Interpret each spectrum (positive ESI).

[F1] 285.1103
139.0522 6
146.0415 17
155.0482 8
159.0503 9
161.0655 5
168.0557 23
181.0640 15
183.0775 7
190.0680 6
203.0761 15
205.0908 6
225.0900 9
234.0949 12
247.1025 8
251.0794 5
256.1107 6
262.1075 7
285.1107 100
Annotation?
Tentative composition C15H18NaO4+. This scan alone may not settle the call. It comes off at 2.8 min.

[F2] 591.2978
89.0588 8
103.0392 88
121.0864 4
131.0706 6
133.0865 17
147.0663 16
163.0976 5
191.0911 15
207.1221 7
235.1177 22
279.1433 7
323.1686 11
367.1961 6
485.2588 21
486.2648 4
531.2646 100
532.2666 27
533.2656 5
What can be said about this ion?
Fragments with one fitting formula: 131.0706 C6H11O3+, 103.0392 C4H7O3+, 89.0588 C4H9O2+. It comes off at 2.8 min.

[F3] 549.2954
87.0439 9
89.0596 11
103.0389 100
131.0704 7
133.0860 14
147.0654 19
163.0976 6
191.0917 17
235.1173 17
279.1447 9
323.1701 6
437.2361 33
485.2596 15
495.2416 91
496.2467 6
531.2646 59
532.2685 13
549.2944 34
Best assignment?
Fragments with one fitting formula: 131.0704 C6H11O3+, 103.0389 C4H7O3+, 89.0596 C4H9O2+, 87.0439 C4H7O2+. It comes off at 2.8 min.

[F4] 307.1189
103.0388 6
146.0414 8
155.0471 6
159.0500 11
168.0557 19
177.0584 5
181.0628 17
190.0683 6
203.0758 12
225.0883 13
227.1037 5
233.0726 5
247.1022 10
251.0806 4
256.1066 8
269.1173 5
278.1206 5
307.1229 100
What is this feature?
Fragments with one fitting formula: 103.0388 C4H7O3+. It comes off at 2.9 min.

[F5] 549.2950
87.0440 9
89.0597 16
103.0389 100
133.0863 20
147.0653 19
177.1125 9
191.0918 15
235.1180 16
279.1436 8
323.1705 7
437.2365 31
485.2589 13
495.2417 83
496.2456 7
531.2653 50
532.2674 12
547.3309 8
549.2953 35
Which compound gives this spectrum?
Fragments with one fitting formula: 103.0389 C4H7O3+, 89.0597 C4H9O2+, 87.0440 C4H7O2+. Commonly read as 89.0597 (polyethylene glycol unit), though other structures fit. It comes off at 2.8 min.

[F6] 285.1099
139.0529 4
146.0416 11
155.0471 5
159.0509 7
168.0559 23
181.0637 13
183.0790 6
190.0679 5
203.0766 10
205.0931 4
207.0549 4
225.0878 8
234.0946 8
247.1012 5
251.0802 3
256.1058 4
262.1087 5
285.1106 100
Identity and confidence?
Tentative composition C15H18NaO4+. This scan alone may not settle the call. It comes off at 2.8 min.

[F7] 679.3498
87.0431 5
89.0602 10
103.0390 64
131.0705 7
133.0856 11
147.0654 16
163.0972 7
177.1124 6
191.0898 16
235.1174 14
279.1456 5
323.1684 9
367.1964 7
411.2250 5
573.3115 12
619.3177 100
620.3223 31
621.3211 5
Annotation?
Fragments with one fitting formula: 131.0705 C6H11O3+, 103.0390 C4H7O3+, 89.0602 C4H9O2+, 87.0431 C4H7O2+. It comes off at 3.0 min.

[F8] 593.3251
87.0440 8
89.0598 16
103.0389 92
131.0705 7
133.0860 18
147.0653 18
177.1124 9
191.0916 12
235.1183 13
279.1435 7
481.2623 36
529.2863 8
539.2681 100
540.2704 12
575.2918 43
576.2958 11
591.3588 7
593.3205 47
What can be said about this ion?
Candidate ion formulas, none certain: C31H49N2O7S+ 0.11. Fragments with one fitting formula: 131.0705 C6H11O3+, 103.0389 C4H7O3+, 89.0598 C4H9O2+, 87.0440 C4H7O2+. Commonly read as 89.0598 (polyethylene glycol unit), though other structures fit. It comes off at 2.9 min.

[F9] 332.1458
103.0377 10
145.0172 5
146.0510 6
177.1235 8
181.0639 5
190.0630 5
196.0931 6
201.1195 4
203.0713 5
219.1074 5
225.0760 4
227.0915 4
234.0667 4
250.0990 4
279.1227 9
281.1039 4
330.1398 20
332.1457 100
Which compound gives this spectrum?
No annotation. It comes off at 3.0 min.

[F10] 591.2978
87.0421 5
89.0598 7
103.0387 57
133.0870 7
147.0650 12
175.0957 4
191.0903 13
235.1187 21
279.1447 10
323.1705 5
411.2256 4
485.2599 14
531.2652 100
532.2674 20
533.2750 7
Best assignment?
Fragments with one fitting formula: 103.0387 C4H7O3+, 89.0598 C4H9O2+. It comes off at 2.8 min.

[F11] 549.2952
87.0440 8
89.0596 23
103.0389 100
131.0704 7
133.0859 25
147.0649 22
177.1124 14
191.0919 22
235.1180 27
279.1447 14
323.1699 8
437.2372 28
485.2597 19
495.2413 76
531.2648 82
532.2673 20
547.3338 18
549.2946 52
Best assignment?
Fragments with one fitting formula: 131.0704 C6H11O3+, 103.0389 C4H7O3+, 89.0596 C4H9O2+, 87.0440 C4H7O2+. Commonly read as 89.0596 (polyethylene glycol unit), though other structures fit. It comes off at 2.8 min.

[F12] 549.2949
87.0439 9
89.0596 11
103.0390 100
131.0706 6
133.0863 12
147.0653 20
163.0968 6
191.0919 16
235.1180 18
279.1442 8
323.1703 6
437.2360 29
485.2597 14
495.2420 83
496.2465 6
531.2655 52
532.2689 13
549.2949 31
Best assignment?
Fragments with one fitting formula: 131.0706 C6H11O3+, 103.0390 C4H7O3+, 89.0596 C4H9O2+, 87.0439 C4H7O2+. It comes off at 2.8 min.

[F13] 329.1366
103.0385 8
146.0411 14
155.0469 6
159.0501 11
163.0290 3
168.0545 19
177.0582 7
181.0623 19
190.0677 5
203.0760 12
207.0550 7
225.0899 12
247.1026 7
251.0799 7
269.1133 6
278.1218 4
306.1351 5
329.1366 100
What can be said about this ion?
Fragments with one fitting formula: 103.0385 C4H7O3+. It comes off at 3.0 min.

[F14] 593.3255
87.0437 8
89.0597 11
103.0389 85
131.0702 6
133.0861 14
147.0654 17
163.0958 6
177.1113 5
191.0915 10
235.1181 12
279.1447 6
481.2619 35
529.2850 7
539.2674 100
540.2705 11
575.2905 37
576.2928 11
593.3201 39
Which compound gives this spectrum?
Fragments with one fitting formula: 103.0389 C4H7O3+, 89.0597 C4H9O2+, 87.0437 C4H7O2+. It comes off at 2.9 min.

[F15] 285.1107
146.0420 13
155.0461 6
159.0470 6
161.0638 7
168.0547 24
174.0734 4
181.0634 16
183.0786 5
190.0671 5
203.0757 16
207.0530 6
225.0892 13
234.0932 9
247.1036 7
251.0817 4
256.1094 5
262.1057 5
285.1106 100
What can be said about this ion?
Tentative composition C15H18NaO4+. This scan alone may not settle the call. It comes off at 2.8 min.

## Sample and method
Source: Homo sapiens
MS platform: maXis impact HD
Run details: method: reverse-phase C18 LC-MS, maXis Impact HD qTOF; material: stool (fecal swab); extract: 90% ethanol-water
Project: American Gut Phase 1 - Metabolomics
Tags: human, stool, fecal, metabolome
